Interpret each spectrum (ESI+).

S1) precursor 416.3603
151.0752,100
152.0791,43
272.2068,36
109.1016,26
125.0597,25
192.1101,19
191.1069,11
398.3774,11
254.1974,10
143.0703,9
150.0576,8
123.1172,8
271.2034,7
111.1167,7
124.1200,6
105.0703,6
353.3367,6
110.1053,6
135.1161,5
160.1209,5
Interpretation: Small ions: 143.0703 C7H11O3+, 135.1161 C10H15+, 125.0597 C7H9O2+, 123.1172 C9H15+, 111.1167 C8H15+, 109.1016 C8H13+, 105.0703 C8H9+. No formula scored well. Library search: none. Observed at 7.2 min.

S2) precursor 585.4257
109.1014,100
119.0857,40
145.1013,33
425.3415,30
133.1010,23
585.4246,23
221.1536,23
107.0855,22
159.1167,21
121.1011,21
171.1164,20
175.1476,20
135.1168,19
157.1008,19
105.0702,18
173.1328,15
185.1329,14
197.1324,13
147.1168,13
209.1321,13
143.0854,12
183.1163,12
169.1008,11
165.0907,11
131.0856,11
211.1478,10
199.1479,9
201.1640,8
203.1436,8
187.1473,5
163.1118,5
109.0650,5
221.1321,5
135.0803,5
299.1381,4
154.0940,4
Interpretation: Small ions: 173.1328 C13H17+, 171.1164 C13H15+, 169.1008 C13H13+, 159.1167 C12H15+, 157.1008 C12H13+, 147.1168 C11H15+, 145.1013 C11H13+, 143.0854 C11H11+, 135.1168 C10H15+, 133.1010 C10H13+, 131.0856 C10H11+, 119.0857 C9H11+, 109.1014 C8H13+, 107.0855 C8H11+, 105.0702 C8H9+. No formula scored well. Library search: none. Observed at 7.4 min.

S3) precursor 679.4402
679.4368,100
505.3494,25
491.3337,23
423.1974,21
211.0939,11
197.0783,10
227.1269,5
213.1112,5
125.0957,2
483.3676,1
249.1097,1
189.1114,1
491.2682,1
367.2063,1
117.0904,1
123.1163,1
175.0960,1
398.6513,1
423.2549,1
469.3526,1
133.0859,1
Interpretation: No formula scored well. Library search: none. Observed at 7.4 min.

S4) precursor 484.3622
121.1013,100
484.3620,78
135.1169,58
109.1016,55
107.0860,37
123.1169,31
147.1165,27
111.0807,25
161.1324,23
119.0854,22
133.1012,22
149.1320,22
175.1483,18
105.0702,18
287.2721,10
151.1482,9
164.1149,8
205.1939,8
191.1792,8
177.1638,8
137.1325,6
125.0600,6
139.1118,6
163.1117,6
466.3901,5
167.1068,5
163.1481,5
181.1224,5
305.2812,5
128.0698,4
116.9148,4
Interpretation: Small ions: 167.1068 C10H15O2+, 163.1481 C12H19+, 163.1117 C11H15O+, 161.1324 C12H17+, 151.1482 C11H19+, 149.1320 C11H17+, 147.1165 C11H15+, 139.1118 C9H15O+, 137.1325 C10H17+, 135.1169 C10H15+, 133.1012 C10H13+, 125.0600 C7H9O2+, 123.1169 C9H15+, 119.0854 C9H11+, 111.0807 C7H11O+, 109.1016 C8H13+, 107.0860 C8H11+, 105.0702 C8H9+. No formula scored well. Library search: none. Observed at 7.5 min.

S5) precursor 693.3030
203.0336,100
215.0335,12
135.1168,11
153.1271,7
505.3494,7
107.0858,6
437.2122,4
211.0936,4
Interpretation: Small ions: 153.1271 C10H17O+, 135.1168 C10H15+, 107.0858 C8H11+. No formula scored well. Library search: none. Observed at 7.6 min.

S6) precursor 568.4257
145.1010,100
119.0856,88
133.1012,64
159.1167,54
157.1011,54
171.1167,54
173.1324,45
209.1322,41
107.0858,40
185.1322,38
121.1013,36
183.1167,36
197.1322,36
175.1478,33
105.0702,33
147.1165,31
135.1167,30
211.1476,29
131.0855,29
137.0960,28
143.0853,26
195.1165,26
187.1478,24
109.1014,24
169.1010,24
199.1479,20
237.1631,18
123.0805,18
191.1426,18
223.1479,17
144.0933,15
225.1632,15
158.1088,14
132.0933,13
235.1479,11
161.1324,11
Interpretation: Small ions: 173.1324 C13H17+, 171.1167 C13H15+, 169.1010 C13H13+, 161.1324 C12H17+, 159.1167 C12H15+, 157.1011 C12H13+, 147.1165 C11H15+, 145.1010 C11H13+, 143.0853 C11H11+, 137.0960 C9H13O+, 135.1167 C10H15+, 133.1012 C10H13+, 131.0855 C10H11+, 123.0805 C8H11O+, 119.0856 C9H11+, 109.1014 C8H13+, 107.0858 C8H11+, 105.0702 C8H9+. No formula scored well. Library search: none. Observed at 7.6 min.

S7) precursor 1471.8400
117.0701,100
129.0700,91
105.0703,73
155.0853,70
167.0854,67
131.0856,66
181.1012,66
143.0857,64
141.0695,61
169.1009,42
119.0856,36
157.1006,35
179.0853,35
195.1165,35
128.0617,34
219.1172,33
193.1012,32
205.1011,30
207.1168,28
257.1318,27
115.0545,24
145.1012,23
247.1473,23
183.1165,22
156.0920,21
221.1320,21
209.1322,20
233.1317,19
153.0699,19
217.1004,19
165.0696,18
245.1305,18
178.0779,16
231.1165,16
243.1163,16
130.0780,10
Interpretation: Small ions: 169.1009 C13H13+, 157.1006 C12H13+, 155.0853 C12H11+, 145.1012 C11H13+, 143.0857 C11H11+, 141.0695 C11H9+, 131.0856 C10H11+, 129.0700 C10H9+, 119.0856 C9H11+, 117.0701 C9H9+, 115.0545 C9H7+, 105.0703 C8H9+. No formula scored well. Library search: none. Observed at 7.6 min.

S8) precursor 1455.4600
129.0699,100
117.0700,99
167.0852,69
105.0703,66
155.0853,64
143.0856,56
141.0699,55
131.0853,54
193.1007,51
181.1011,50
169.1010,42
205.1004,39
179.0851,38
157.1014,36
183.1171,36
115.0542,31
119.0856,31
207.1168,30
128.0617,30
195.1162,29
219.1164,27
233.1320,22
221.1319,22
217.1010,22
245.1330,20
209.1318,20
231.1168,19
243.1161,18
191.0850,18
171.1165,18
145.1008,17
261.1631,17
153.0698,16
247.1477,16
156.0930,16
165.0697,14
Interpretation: Small ions: 171.1165 C13H15+, 169.1010 C13H13+, 157.1014 C12H13+, 155.0853 C12H11+, 145.1008 C11H13+, 143.0856 C11H11+, 141.0699 C11H9+, 131.0853 C10H11+, 129.0699 C10H9+, 119.0856 C9H11+, 117.0700 C9H9+, 115.0542 C9H7+, 105.0703 C8H9+. No formula scored well. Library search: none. Observed at 7.7 min.

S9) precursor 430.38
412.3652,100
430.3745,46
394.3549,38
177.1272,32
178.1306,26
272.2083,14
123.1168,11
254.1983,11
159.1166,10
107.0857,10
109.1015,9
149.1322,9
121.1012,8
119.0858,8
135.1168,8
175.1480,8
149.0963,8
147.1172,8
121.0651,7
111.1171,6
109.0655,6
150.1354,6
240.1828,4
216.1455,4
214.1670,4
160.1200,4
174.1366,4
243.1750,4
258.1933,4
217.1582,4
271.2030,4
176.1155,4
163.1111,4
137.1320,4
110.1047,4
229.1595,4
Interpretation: Small ions: 159.1166 C12H15+, 149.1322 C11H17+, 149.0963 C10H13O+, 147.1172 C11H15+, 135.1168 C10H15+, 123.1168 C9H15+, 121.0651 C8H9O+, 119.0858 C9H11+, 111.1171 C8H15+, 109.1015 C8H13+, 107.0857 C8H11+. No formula scored well. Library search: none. Observed at 7.7 min.

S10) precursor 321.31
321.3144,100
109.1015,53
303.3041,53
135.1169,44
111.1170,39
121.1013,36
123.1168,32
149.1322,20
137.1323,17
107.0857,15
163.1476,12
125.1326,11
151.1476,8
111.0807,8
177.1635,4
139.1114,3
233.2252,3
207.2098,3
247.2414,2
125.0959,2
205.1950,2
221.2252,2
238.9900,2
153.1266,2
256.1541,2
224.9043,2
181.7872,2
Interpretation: Small ions: 111.1170 C8H15+, 111.0807 C7H11O+, 109.1015 C8H13+, 107.0857 C8H11+. No formula scored well. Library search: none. Observed at 7.7 min.

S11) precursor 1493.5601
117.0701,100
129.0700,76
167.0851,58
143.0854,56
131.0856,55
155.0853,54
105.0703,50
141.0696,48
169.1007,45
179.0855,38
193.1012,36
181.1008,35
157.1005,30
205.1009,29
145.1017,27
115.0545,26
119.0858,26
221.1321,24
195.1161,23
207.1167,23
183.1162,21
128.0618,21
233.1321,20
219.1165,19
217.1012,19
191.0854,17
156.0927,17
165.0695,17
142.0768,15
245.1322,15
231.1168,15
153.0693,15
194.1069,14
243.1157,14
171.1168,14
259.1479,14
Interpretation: Small ions: 171.1168 C13H15+, 169.1007 C13H13+, 157.1005 C12H13+, 155.0853 C12H11+, 145.1017 C11H13+, 143.0854 C11H11+, 141.0696 C11H9+, 131.0856 C10H11+, 129.0700 C10H9+, 119.0858 C9H11+, 117.0701 C9H9+, 115.0545 C9H7+, 105.0703 C8H9+. No formula scored well. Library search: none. Observed at 7.7 min.

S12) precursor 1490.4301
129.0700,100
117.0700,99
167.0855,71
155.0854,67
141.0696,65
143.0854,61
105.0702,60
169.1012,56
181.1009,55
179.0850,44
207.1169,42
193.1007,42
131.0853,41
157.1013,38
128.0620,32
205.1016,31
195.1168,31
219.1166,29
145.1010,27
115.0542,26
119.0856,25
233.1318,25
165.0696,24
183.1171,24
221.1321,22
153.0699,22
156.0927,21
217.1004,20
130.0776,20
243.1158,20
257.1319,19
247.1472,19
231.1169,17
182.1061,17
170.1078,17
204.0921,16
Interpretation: Small ions: 169.1012 C13H13+, 157.1013 C12H13+, 155.0854 C12H11+, 145.1010 C11H13+, 143.0854 C11H11+, 141.0696 C11H9+, 131.0853 C10H11+, 129.0700 C10H9+, 119.0856 C9H11+, 117.0700 C9H9+, 115.0542 C9H7+, 105.0702 C8H9+. No formula scored well. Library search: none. Observed at 7.7 min.

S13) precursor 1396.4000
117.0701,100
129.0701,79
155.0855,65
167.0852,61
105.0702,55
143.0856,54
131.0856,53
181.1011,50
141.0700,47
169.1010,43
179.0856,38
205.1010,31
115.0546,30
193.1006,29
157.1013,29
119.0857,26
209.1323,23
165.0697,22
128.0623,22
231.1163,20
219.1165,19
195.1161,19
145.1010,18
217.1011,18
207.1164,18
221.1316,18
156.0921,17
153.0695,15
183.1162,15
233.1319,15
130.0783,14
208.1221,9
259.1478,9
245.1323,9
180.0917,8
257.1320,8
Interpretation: Small ions: 169.1010 C13H13+, 157.1013 C12H13+, 155.0855 C12H11+, 145.1010 C11H13+, 143.0856 C11H11+, 141.0700 C11H9+, 131.0856 C10H11+, 129.0701 C10H9+, 119.0857 C9H11+, 117.0701 C9H9+, 115.0546 C9H7+, 105.0702 C8H9+. No formula scored well. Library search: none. Observed at 7.7 min.

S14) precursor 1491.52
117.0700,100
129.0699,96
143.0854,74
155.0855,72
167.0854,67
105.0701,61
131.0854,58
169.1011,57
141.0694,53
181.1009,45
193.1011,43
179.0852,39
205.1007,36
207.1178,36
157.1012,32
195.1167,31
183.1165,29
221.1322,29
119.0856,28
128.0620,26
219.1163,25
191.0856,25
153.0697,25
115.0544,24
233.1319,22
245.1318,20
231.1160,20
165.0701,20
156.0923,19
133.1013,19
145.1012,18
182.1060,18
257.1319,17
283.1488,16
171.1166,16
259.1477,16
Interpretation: Small ions: 171.1166 C13H15+, 169.1011 C13H13+, 157.1012 C12H13+, 155.0855 C12H11+, 145.1012 C11H13+, 143.0854 C11H11+, 141.0694 C11H9+, 133.1013 C10H13+, 131.0854 C10H11+, 129.0699 C10H9+, 119.0856 C9H11+, 117.0700 C9H9+, 115.0544 C9H7+, 105.0701 C8H9+. No formula scored well. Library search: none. Observed at 7.7 min.

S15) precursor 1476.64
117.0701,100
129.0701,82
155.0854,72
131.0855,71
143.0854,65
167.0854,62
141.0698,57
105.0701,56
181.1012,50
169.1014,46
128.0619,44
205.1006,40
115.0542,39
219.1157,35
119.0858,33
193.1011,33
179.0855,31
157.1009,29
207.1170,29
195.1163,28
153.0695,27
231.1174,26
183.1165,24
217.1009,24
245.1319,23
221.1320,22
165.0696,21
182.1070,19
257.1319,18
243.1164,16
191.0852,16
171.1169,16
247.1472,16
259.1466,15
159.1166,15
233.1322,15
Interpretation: Small ions: 171.1169 C13H15+, 169.1014 C13H13+, 159.1166 C12H15+, 157.1009 C12H13+, 155.0854 C12H11+, 143.0854 C11H11+, 141.0698 C11H9+, 131.0855 C10H11+, 129.0701 C10H9+, 119.0858 C9H11+, 117.0701 C9H9+, 115.0542 C9H7+, 105.0701 C8H9+. No formula scored well. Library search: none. Observed at 7.7 min.

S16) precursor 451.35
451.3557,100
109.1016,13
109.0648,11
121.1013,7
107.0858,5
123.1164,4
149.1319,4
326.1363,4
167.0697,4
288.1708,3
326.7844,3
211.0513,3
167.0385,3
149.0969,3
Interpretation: Small ions: 149.1319 C11H17+, 123.1164 C9H15+, 109.1016 C8H13+, 109.0648 C7H9O+, 107.0858 C8H11+. No formula scored well. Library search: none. Observed at 7.8 min.

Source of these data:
Listed for the study as a whole: Homo sapiens, Felis catus
Mass spectrometer: qExactive
Study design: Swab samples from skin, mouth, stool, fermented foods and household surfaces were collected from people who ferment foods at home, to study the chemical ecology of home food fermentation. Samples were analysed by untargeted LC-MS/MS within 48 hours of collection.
Extract: 70% methanol swab extract
Method: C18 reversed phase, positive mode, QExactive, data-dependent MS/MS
Dataset: Fermentation Festival Samples GNPS
Tags: Fermentation
